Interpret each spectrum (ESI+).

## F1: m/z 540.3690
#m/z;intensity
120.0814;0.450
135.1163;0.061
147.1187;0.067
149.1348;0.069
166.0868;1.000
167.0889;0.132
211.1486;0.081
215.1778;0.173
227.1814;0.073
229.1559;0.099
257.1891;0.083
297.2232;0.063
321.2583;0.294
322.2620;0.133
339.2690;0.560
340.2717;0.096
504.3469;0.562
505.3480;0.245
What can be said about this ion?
Likely Phe-DCA, CC(CCC(=O)NC(Cc1ccccc1)C(=O)O)C1CCC2C3CCC4CC(O)CCC4(C)C3CC(O)C12C (C33H49NO5, [M+H]+). Class: Steroids and steroid derivatives. Estimated probability 0.72. Elutes at 6.4 min.
Peak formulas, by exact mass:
  120.0814: C8H10N+ phenylalanine immonium
  135.1163: C10H15+
  166.0868: C9H12NO2+ from *NC(Cc1ccccc1)C(=O)O
  211.1486: C16H19+
  257.1891: C18H25O+
  321.2583: C24H33+
  339.2690: C24H35O+
  504.3469: C33H46NO3+ (2 H2O lost)
Chance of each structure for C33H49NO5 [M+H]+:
  Phe-DCA, CC(CCC(=O)NC(Cc1ccccc1)C(=O)O)C1CCC2C3CCC4CC(O)CCC4(C)C3CC(O)C12C (0.72)
  Phenylalanine conjugated chenodeoxycholic acid, CC(CCC(=O)NC(Cc1ccccc1)C(=O)O)C1CCC2C3C(O)CC4CC(O)CCC4(C)C3CCC12C (0.04)
  not listed (0.24)

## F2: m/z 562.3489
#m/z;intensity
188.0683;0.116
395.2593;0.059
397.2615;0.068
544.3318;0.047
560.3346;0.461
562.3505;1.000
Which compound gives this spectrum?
Ion formula probably C33H49NNaO5+. Elutes at 6.4 min.

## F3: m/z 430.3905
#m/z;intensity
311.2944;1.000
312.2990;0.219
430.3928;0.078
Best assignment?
Ion formula probably C25H52NO4+. Estimated probability 0.80. Elutes at 7.4 min.
Peak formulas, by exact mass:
  311.2944: C20H39O2+ (C5H13NO2 lost)
  430.3928: C25H52NO4+ precursor
Chance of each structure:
  bis(2-hydroxyethyl)-methyl-(2-octadecanoyloxyethyl)azanium, CCCCCCCCCCCCCCCCCC(=O)OCC[N+](C)(CCO)CCO as [M]+ (0.23)
  2-(2-prop-2-enoxyethoxy)ethyl octadecanoate, C=CCOCCOCCOC(=O)CCCCCCCCCCCCCCCCC as [M+NH4]+ (0.07)
  not listed (0.70)

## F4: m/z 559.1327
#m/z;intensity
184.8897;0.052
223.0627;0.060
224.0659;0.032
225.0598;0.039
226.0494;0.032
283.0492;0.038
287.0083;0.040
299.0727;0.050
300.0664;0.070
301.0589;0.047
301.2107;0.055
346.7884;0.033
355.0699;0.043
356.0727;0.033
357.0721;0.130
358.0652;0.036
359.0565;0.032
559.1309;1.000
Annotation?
Reads as siloxane background ion. A better scan would help confirm this. Estimated probability 0.93. Elutes at 8.5 min.

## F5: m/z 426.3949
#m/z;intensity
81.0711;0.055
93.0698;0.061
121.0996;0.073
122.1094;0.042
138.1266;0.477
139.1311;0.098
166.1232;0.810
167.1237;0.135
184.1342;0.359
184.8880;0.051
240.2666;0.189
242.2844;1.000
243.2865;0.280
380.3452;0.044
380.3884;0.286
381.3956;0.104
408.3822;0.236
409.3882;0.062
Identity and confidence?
Neutral losses: CH2O2 to 380.3884. By mass alone: 166.1232 C10H16NO+, 93.0698 C7H9+. Elutes at 8.7 min.

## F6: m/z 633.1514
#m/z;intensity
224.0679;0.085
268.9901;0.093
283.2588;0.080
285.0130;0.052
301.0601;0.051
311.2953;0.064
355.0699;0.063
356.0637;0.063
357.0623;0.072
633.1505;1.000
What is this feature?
Reads as siloxane background ion. A better scan would help confirm this. Estimated probability 0.93. Elutes at 9.0 min.

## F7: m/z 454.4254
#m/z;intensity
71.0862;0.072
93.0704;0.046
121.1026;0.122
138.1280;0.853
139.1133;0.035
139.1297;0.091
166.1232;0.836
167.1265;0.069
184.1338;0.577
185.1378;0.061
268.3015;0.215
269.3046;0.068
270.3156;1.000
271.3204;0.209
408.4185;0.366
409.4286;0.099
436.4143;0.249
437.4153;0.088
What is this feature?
Tentatively 10-(octadecylamino)-10-oxodecanoic acid, CCCCCCCCCCCCCCCCCCNC(=O)CCCCCCCCC(=O)O or a related isomer (C28H55NO3, [M+H]+). Class: Fatty Acyls. Estimated probability 0.69. Elutes at 9.2 min.
Peak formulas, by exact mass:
  71.0862: C5H11+
  93.0704: C7H9+
  138.1280: C9H16N+
  166.1232: C10H16NO+
  184.1338: C10H18NO2+
  270.3156: C18H40N+ (C10H16O3 lost)
  436.4143: C28H54NO2+ (H2O lost)
Chance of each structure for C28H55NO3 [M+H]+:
  10-(octadecylamino)-10-oxodecanoic acid, CCCCCCCCCCCCCCCCCCNC(=O)CCCCCCCCC(=O)O (0.69)
  not listed (0.31)

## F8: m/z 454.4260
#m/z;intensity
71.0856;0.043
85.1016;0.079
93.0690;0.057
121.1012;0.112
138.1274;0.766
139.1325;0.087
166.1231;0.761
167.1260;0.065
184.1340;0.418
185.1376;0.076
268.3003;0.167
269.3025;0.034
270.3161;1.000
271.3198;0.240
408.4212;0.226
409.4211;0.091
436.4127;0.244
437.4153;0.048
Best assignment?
Tentatively 10-(octadecylamino)-10-oxodecanoic acid, CCCCCCCCCCCCCCCCCCNC(=O)CCCCCCCCC(=O)O or a related isomer (C28H55NO3, [M+H]+). Class: Fatty Acyls. Estimated probability 0.69. Elutes at 9.2 min.
Peak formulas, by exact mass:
  71.0856: C5H11+
  85.1016: C6H13+
  93.0690: C7H9+
  121.1012: C9H13+
  138.1274: C9H16N+
  166.1231: C10H16NO+
  184.1340: C10H18NO2+
  268.3003: C18H38N+ (C10H18O3 lost)
  270.3161: C18H40N+ (C10H16O3 lost)
  408.4212: C27H54NO+ (CH2O2 lost)
Chance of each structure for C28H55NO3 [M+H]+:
  10-(octadecylamino)-10-oxodecanoic acid, CCCCCCCCCCCCCCCCCCNC(=O)CCCCCCCCC(=O)O (0.69)
  not listed (0.31)

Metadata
Sample origin: Acinonyx jubatus
MS platform: maXis
This injection: time: day 1 of diet change; health: healthy; material: feces
Study: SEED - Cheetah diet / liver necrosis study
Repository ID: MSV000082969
